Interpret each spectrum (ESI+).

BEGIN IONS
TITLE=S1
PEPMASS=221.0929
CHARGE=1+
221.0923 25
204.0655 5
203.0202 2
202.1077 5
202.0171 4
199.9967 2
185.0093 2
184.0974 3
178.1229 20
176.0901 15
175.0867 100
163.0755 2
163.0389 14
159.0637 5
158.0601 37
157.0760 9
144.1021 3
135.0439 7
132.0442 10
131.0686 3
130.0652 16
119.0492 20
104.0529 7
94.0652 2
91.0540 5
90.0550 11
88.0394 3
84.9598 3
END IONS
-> Tentatively Oxindolylalanine, NC(CC1C(=O)Nc2ccccc21)C(=O)O (C11H12N2O3, [M+H]+). Confidence 0.58. Eluted at 32 s.
Fragment ions: 90.0550 C3H8NO2+ | 91.0540 C7H7+ | 119.0492 C8H7O+ | 130.0652 C9H8N+ loss of C2H5NO3 | 132.0442 C8H6NO+ loss of C3H7NO2 | 135.0439 C8H7O2+ loss of C3H6N2O | 157.0760 C10H9N2+ loss of CH2O2 + H2O | 158.0601 C10H8NO+ loss of CH5NO2 | 163.0389 C9H7O3+ loss of C2H6N2 | 175.0867 C10H11N2O+ loss of CH2O2 | 204.0655 C11H10NO3+ loss of NH3 | 221.0923 C11H13N2O3+ (precursor)
Ranked candidates for C11H12N2O3 [M+H]+: 58% Oxindolylalanine, NC(CC1C(=O)Nc2ccccc21)C(=O)O | 4% O=C(O)C1CC2c3ccccc3NOC2N1 | 4% 2-(3-amino-2-oxo-3,4-dihydro-1H-quinolin-4-yl)acetic acid, NC1C(=O)Nc2ccccc2C1CC(=O)O | 3% O=C(O)C1CC2(O)c3ccccc3NC2N1 | 31% none of these

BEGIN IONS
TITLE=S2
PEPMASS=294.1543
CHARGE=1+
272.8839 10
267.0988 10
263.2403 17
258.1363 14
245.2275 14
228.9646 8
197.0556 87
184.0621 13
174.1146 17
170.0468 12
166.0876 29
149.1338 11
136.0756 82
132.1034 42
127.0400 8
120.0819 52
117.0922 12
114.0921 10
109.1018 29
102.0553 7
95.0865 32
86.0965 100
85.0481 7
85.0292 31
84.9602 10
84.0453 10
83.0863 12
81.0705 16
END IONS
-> Best ion formula, uncertain: C12H24NO7+. A better scan would help confirm this. Eluted at 87 s.

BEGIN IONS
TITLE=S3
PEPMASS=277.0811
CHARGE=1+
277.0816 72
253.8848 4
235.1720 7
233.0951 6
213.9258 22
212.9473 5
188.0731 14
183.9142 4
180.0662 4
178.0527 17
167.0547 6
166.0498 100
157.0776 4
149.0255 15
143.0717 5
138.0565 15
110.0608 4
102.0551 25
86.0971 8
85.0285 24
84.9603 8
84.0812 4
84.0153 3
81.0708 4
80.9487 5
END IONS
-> Small ions: 102.0551 C4H8NO2+, 86.0971 C5H12N+, 85.0285 C4H5O2+. Formula candidates: C13H13N2O5+ (score 0.13, explains 48%). Eluted at 98 s.

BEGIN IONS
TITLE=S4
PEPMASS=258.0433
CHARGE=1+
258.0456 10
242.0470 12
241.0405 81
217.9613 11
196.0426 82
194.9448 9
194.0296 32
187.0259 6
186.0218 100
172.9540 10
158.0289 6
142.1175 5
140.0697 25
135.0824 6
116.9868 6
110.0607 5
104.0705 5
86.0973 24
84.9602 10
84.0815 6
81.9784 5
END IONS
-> Small ions: 110.0607 C6H8NO+, 84.0815 C5H10N+. Formula candidates: C10H12NO5S+ (score 0.46, explains 50%). Eluted at 107 s.

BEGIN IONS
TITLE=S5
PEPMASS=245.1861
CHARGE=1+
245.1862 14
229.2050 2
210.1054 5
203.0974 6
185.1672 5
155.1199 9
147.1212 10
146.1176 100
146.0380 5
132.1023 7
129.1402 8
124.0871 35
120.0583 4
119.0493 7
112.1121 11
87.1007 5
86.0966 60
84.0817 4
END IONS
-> C12H25N2O3+; most likely C12H24N2O3 as [M+H]+. No structure assigned. A better scan would help confirm this. Confidence 0.75. Eluted at 135 s.
Fragment ions: 84.0817 C5H10N+ | 86.0966 C5H12N+ | 112.1121 C7H14N+ | 119.0493 C8H7O+ | 132.1023 C6H14NO2+ | 146.1176 C7H16NO2+ loss of C5H9NO | 245.1862 C12H25N2O3+ (precursor)

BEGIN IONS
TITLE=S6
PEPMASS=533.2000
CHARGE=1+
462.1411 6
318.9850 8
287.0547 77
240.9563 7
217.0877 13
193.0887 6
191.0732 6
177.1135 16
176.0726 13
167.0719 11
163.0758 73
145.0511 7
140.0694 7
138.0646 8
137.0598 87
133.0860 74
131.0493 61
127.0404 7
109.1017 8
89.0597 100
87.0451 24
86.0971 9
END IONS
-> Small ions: 133.0860 C6H13O3+, 109.1017 C8H13+, 89.0597 C4H9O2+, 86.0971 C5H12N+. Eluted at 147 s.

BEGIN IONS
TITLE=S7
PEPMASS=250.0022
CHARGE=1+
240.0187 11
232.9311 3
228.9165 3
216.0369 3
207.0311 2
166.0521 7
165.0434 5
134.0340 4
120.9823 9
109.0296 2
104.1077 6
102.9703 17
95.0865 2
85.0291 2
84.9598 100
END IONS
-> Reads as inorganic or metal-containing ion. Confidence 0.80. Eluted at 154 s.

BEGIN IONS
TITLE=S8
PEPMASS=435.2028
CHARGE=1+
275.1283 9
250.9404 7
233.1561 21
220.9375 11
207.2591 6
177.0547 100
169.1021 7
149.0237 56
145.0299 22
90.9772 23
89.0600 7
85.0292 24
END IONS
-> Small ions: 169.1021 C13H13+, 89.0600 C4H9O2+, 85.0292 C4H5O2+. Eluted at 199 s.

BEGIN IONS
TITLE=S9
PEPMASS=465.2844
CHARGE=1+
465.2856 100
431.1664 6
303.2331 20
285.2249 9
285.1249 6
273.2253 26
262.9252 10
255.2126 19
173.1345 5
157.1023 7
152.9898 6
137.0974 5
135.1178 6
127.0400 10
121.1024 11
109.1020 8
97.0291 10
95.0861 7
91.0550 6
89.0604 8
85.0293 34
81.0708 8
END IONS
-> Best ion formula, uncertain: C26H41O7+. Confidence 0.58. Eluted at 212 s.
Fragment ions: 81.0708 C6H9+ | 85.0293 C4H5O2+ | 91.0550 C7H7+ | 95.0861 C7H11+ | 97.0291 C5H5O2+ | 109.1020 C8H13+ | 127.0400 C6H7O3+ | 135.1178 C10H15+ | 303.2331 C20H31O2+ | 465.2856 C26H41O7+ (precursor)

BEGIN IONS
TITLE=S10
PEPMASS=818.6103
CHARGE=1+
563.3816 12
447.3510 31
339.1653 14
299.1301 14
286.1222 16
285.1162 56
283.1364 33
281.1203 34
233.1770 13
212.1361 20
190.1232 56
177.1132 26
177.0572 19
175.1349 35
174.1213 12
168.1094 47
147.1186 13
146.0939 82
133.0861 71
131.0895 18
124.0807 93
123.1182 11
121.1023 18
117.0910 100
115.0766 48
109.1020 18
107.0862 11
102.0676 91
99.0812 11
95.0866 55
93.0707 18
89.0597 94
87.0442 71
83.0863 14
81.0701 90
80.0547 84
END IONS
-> Small ions: 133.0861 C6H13O3+, 117.0910 C6H13O2+, 109.1020 C8H13+, 107.0862 C8H11+, 99.0812 C6H11O+, 93.0707 C7H9+, 89.0597 C4H9O2+, 87.0442 C4H7O2+, 83.0863 C6H11+, 81.0701 C6H9+. Eluted at 418 s.

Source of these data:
Sample origin: Zea mays with Bacillus subtilis
MS platform: Q-Exactive
Preparation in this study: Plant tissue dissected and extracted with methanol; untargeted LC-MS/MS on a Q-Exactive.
Extract: methanol
Material: corn plant tissue
Treatment: Bacillus subtilis inoculation
Data set: Corn-Bacillus Interaction V
